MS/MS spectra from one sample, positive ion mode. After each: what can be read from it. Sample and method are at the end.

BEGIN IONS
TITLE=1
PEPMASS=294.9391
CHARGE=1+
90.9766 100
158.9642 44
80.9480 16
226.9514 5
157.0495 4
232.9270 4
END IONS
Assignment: Reads as inorganic or metal-containing ion. Estimated probability 0.80. It comes off at 222 s.

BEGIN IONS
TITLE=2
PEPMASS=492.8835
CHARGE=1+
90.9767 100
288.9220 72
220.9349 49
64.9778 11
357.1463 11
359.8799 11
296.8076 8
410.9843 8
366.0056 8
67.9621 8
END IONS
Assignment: Reads as inorganic or metal-containing ion. Estimated probability 0.80. It comes off at 331 s.

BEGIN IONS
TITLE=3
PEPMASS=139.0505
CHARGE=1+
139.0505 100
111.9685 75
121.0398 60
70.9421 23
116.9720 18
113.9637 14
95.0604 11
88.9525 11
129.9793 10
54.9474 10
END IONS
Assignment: Ion C6H7N2O2+, likely [M+H]+ of C6H6N2O2; structure open. It comes off at 16 s.

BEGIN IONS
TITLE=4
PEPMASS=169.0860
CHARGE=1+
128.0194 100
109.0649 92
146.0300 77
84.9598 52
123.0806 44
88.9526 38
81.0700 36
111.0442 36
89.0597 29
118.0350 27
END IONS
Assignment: Ion C9H13O3+, likely [M+H]+ of C9H12O3; structure open. Some main peaks are unassigned, so the spectrum may be mixed. It comes off at 136 s.

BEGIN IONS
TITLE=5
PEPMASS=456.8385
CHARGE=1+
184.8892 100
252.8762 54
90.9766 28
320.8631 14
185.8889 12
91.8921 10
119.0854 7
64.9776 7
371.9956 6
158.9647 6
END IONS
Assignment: Reads as inorganic or metal-containing ion. Estimated probability 0.80. It comes off at 390 s.

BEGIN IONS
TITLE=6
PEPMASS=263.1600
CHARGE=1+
209.1288 100 C11H17N2O2+ (loss of 3 H2O)
114.0915 48 C6H12NO+
263.1598 23 precursor
150.0915 23 C9H12NO+
210.1325 16
70.0655 14 C4H8N+
207.0552 13
131.1180 12 C6H15N2O+
72.0811 10 C4H10N+
236.8780 8
END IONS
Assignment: Ion C11H23N2O5+, likely [M+H]+ of C11H22N2O5; structure open. Estimated probability 0.83. It comes off at 16 s.
Structure candidates for C11H22N2O5 [M+H]+, most likely first: CC(=O)NCCCCNCC(=O)C(O)C(O)CO (in silico), p=0.14; something else, p=0.86

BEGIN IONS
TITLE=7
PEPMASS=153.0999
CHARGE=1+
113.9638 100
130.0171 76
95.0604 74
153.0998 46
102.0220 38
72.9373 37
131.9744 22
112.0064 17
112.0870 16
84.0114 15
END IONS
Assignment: Composition C6H14N2NaO+; not identified further. Another ion of the same compound would help confirm this. Some main peaks are unassigned, so the spectrum may be mixed. It comes off at 15 s.

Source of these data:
Organism: Homo sapiens
MS platform: Q Exactive
Preparation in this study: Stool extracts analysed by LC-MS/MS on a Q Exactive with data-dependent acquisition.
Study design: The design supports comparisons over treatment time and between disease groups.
Time: week 4
Clinical group: inflammatory bowel disease
Material: feces
Project: Untargeted Metabolomics Samples UCSD
